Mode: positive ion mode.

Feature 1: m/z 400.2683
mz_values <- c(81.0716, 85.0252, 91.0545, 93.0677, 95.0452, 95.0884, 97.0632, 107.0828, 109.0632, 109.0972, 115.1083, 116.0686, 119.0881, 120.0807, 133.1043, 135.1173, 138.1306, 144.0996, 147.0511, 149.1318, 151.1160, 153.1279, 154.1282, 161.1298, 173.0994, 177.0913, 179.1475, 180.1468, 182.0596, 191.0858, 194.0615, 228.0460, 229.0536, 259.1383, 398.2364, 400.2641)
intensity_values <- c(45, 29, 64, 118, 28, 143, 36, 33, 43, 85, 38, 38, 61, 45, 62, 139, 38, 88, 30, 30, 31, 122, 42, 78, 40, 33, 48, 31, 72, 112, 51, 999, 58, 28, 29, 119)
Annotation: Ion formula probably C21H38NO6+. This scan alone may not settle the call. Some main peaks are unassigned, so the spectrum may be mixed. RT = 4.8 min

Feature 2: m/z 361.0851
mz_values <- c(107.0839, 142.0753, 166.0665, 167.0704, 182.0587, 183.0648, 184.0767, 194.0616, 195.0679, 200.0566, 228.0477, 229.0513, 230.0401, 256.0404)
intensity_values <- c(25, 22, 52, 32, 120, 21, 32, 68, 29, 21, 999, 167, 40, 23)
ann <- c(NA, NA, NA, NA, NA, NA, NA, NA, NA, NA, "C13H10NOS+ (loss of C4H7NO4)", NA, NA, NA)
Annotation: C17H17N2O5S+; most likely C17H16N2O5S as [M+H]+. No structure assigned. Confidence 0.79. RT = 4.6 min

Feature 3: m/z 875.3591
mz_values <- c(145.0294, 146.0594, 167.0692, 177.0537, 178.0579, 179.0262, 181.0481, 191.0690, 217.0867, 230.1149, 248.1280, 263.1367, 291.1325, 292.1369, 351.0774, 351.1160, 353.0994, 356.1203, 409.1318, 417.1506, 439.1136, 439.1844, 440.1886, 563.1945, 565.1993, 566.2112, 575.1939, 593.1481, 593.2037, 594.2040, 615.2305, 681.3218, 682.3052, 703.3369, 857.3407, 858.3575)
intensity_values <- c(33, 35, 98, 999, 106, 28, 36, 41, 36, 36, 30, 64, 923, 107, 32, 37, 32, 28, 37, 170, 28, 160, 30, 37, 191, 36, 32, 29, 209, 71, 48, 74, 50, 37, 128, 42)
ann <- c(NA, NA, "C9H11O3+", "C10H9O3+", NA, NA, NA, "C11H11O3+", NA, NA, NA, NA, "C15H19N2O4+", NA, NA, NA, NA, NA, NA, "C17H25N2O10+", NA, "C24H27N2O6+", NA, NA, NA, NA, NA, NA, NA, NA, NA, NA, "C33H48NO14+ (loss of C13H7NO)", NA, NA, NA)
Annotation: Ion formula probably C46H55N2O15+. Confidence 0.53. RT = 4.9 min

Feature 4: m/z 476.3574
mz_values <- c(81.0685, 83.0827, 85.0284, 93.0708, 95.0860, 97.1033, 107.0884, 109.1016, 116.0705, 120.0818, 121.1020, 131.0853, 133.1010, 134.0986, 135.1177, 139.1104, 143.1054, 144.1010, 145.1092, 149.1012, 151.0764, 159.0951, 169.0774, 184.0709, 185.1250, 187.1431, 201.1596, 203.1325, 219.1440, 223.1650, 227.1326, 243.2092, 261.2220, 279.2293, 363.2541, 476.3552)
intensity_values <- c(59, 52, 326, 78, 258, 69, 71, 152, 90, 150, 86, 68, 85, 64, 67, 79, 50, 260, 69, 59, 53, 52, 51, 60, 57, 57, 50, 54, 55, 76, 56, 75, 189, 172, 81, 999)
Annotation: Ion formula probably C25H50NO7+. This scan alone may not settle the call. RT = 4.5 min

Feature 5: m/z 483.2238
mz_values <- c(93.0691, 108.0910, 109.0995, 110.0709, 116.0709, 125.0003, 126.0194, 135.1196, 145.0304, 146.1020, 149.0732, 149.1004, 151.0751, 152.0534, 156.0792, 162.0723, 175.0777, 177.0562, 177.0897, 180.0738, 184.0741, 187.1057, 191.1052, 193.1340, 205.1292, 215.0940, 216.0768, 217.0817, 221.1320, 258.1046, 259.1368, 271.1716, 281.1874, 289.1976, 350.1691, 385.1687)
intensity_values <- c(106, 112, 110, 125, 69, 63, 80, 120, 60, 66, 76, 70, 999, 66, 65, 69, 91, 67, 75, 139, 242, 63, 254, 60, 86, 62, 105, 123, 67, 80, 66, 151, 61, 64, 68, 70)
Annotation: Ion formula probably C24H35O10+. This scan alone may not settle the call. RT = 4.8 min

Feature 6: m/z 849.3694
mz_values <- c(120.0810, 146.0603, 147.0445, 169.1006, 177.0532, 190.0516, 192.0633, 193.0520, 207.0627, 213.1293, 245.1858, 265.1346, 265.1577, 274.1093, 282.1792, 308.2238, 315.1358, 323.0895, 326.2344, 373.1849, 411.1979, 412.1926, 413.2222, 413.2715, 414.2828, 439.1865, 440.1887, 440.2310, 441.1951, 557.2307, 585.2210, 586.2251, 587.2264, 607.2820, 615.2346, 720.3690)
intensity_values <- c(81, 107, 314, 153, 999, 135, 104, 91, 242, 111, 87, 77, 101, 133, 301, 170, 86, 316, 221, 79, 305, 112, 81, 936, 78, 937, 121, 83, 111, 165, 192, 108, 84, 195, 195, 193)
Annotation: Small ions: 169.1006 C13H13+, 120.0810 C8H10N+. RT = 4.7 min

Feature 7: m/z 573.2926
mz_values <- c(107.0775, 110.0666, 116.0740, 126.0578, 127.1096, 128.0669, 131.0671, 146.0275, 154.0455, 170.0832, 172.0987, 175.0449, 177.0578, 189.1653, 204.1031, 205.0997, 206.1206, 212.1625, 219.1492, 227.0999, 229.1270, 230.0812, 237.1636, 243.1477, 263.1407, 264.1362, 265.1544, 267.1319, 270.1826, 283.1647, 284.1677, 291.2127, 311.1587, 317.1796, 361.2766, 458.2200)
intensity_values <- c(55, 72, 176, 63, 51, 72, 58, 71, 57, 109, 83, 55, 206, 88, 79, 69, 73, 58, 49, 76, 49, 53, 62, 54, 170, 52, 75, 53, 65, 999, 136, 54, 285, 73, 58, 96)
ann <- c(NA, NA, NA, NA, NA, NA, NA, NA, NA, "C11H10N2+•", NA, NA, "C13H7N+•", NA, NA, NA, NA, NA, "C13H19N2O+", NA, NA, "C13H12NO3+", "C18H21+", "C15H19N2O+", "C17H17N3+•", NA, "C14H21N2O3+", NA, NA, "C14H23N2O4+", NA, NA, "C15H23N2O5+", NA, NA, NA)
Annotation: Ion formula probably C29H41N4O8+. This scan alone may not settle the call. Confidence 0.74. RT = 5.1 min

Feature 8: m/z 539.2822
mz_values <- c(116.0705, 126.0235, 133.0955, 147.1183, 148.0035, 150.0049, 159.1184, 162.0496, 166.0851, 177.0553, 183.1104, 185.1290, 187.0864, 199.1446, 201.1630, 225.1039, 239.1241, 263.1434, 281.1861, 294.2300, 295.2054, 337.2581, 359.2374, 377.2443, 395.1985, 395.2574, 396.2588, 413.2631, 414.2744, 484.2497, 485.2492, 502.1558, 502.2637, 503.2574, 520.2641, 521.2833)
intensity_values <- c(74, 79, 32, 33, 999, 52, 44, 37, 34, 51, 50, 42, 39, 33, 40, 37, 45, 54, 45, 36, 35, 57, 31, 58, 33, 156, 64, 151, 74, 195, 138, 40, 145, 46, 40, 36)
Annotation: Losses from the precursor: 3 H2O to 485.2492. Small ions: 116.0705 C5H10NO2+. RT = 4.5 min

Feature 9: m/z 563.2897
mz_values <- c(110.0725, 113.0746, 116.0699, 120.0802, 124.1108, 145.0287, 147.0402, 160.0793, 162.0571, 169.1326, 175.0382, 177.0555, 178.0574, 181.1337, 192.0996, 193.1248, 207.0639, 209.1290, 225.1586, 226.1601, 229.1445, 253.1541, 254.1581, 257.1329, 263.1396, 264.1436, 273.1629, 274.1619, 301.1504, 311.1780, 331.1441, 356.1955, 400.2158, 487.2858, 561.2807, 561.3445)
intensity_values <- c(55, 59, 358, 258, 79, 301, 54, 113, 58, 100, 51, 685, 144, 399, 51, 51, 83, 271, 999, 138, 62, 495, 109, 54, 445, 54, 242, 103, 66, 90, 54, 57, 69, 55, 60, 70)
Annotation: Small ions: 120.0802 C8H10N+, 116.0699 C5H10NO2+. Commonly read as 120.0802 (phenylalanine immonium), though other structures fit. RT = 4.7 min

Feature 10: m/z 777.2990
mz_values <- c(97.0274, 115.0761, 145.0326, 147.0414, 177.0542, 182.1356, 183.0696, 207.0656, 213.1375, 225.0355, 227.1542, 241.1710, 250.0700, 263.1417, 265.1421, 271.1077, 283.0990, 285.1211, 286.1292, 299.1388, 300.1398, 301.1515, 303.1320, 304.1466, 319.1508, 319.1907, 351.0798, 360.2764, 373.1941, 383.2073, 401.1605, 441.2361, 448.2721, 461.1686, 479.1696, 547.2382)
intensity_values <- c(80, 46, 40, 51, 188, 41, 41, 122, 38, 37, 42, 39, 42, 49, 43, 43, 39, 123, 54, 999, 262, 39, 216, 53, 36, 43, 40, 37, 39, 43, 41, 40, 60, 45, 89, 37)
ann <- c("C5H5O2+", "C6H11O2+", NA, NA, "C10H9O3+", NA, NA, NA, NA, NA, "C15H19N2+", NA, "C12H12NO5+", NA, "C15H21O4+", "C15H15N2O3+", NA, "C13H19NO6+•", "C13H20NO6+", "C17H19N2O3+", NA, NA, "C13H21NO7+•", NA, NA, NA, NA, NA, NA, NA, NA, "C25H33N2O5+", NA, "C26H25N2O6+", NA, NA)
Annotation: C39H45N4O13+; most likely C39H44N4O13 as [M+H]+. No structure assigned. This scan alone may not settle the call. Confidence 0.70. RT = 5.0 min

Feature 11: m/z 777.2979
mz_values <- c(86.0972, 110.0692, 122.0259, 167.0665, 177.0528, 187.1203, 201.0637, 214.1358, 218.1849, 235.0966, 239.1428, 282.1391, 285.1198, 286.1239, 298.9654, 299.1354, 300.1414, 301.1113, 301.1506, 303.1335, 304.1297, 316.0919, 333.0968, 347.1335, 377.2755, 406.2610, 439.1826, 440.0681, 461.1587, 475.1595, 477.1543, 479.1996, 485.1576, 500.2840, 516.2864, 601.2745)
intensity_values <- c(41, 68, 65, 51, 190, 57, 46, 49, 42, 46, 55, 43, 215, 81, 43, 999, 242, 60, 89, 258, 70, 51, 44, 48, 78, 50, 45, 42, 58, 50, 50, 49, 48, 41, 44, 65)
ann <- c("C5H12N+", NA, NA, "C4H11N2O5+", "C8H7N3O2+•", NA, NA, NA, NA, NA, "C17H19O+", NA, "C11H17N4O5+", NA, NA, "C12H19N4O5+", NA, NA, "C12H21N4O5+", "C16H19N2O4+", "C15H18N3O4+", "C15H14N3O5+", NA, NA, NA, NA, NA, NA, NA, NA, NA, NA, "C29H25O7+", NA, NA, "C31H41N2O10+ (loss of C8H4N2O3)")
Annotation: C39H45N4O13+; most likely C39H44N4O13 as [M+H]+. No structure assigned. Class: Tetrapyrroles and derivatives. This scan alone may not settle the call. Confidence 0.72. RT = 5.0 min

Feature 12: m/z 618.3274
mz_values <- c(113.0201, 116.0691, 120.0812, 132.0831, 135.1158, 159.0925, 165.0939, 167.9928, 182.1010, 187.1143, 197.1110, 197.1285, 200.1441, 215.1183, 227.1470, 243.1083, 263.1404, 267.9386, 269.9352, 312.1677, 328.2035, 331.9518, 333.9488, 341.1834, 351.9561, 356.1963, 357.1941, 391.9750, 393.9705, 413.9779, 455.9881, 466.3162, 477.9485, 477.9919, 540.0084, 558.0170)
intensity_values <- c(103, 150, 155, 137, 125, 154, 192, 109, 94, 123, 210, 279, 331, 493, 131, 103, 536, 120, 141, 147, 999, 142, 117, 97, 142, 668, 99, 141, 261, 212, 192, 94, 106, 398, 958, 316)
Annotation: Small ions: 120.0812 C8H10N+. Commonly read as 120.0812 (phenylalanine immonium), though other structures fit. RT = 5.2 min

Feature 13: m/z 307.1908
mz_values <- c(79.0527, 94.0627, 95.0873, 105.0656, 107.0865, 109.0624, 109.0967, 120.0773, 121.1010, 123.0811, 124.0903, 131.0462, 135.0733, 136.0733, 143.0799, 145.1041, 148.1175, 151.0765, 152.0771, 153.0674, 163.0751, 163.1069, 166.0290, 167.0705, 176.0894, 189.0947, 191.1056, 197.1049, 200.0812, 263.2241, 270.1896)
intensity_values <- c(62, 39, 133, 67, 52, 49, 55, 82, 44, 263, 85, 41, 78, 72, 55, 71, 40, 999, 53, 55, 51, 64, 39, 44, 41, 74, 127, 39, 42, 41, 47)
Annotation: The ion is C18H27O4+. This scan alone may not settle the call. RT = 4.8 min

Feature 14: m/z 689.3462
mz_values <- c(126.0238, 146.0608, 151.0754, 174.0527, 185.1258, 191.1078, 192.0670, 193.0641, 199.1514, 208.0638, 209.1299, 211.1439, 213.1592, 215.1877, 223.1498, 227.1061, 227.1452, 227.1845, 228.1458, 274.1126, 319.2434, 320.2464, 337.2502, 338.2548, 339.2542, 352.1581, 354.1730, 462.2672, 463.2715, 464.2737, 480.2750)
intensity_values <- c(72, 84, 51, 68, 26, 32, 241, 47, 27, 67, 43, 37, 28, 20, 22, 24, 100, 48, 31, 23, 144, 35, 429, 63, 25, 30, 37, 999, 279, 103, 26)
ann <- c(NA, "C9H8NO+", "C9H11O2+", NA, NA, NA, "C13H8N2+•", NA, NA, "C7H14NO4S+", NA, NA, NA, NA, NA, NA, "C13H23OS+", NA, NA, NA, "C21H35S+", NA, "C16H37N2O3S+", NA, NA, NA, NA, NA, NA, NA, NA)
Annotation: Ion formula probably C36H53N2O9S+. Confidence 0.53. RT = 5.3 min.
Structure candidates for C36H52N2O9S [M+H]+, most likely first: CC(CCC(=O)NCCS(=O)(=O)O)C1CCC2C3C(O)CC4CC(OC(=O)CC5C(=O)Nc6ccccc65)CCC4(C)C3CC(O)C12C (in silico): 16%; other: 84%

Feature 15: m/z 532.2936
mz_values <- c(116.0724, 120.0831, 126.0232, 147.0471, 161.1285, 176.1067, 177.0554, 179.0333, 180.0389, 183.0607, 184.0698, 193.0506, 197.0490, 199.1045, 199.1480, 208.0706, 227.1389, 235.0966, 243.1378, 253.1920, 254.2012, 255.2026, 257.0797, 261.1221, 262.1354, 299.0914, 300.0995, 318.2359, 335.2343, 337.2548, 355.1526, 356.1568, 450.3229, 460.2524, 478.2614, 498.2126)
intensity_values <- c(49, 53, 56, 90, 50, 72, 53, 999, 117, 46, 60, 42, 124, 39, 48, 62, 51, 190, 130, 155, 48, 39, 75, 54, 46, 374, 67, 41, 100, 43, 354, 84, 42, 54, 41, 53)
ann <- c(NA, "C5H14NS+", NA, "C6H11O2S+", NA, "C11H14NO+", NA, "C9H7O4+", NA, NA, NA, NA, NA, NA, "C15H19+", NA, NA, "C13H15O4+", "C16H19O2+", NA, NA, NA, "C15H13O4+", NA, NA, NA, NA, NA, NA, "C21H37OS+ (loss of C5H9NO7)", NA, NA, "C26H44NO5+ (loss of H2O3S)", "C26H38NO4S+ (loss of H8O4)", "C26H40NO5S+ (loss of 3 H2O)", NA)
Annotation: The ion is C26H46NO8S+. Class: Steroids and steroid derivatives. This scan alone may not settle the call. Confidence 0.94. RT = 4.3 min

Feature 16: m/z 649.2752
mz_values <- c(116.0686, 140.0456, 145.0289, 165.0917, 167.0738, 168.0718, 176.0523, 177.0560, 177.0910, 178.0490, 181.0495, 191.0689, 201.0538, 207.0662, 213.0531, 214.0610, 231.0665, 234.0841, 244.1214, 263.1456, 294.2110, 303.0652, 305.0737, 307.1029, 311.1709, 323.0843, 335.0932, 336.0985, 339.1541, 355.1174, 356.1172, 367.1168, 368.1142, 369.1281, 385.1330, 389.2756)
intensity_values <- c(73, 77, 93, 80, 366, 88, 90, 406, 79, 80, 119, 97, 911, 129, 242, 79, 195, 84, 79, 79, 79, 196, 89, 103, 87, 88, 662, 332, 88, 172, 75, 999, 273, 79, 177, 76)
ann <- c(NA, NA, "C9H5O2+", "C10H13O2+", NA, NA, NA, NA, "C11H13O2+", "C9H8NO3+", "C9H9O4+", NA, "C12H9O3+", NA, NA, NA, "C16H9NO+•", NA, NA, NA, NA, "C19H11O4+", NA, "C12H19O9+", "C13H27O8+", NA, "C23H13NO2+•", "C20H16O5+•", "C16H23N2O6+", "C20H19O6+", NA, "C21H19O6+", "C20H18NO6+", "C16H21N2O8+", NA, NA)
Annotation: C35H41N2O10+; most likely C35H40N2O10 as [M+H]+. No structure assigned. Confidence 0.81. RT = 4.7 min.
Structure candidates for C35H40N2O10 [M+H]+, most likely first: COc1cc(C=CC(=O)NCCCCNC(=O)C=Cc2cc(OC)c3c(c2)C(CO)C(c2cc(OC)c(O)c(OC)c2)O3)ccc1O (in silico): 10%; other: 90%

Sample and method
Organism or sample type: Mus musculus
Mass spectrometer: maXis
Preparation in this study: Fecal extracts analysed by LC-MS/MS on a maXis qTOF instrument; solvent blanks were run between samples.
Sample metadata: method: maXis qTOF, LC-MS/MS; material: feces; time: 24 hours; treatment: antibiotics (ampicillin, vancomycin, neomycin, metronidazole) and bile acid gavage
Project: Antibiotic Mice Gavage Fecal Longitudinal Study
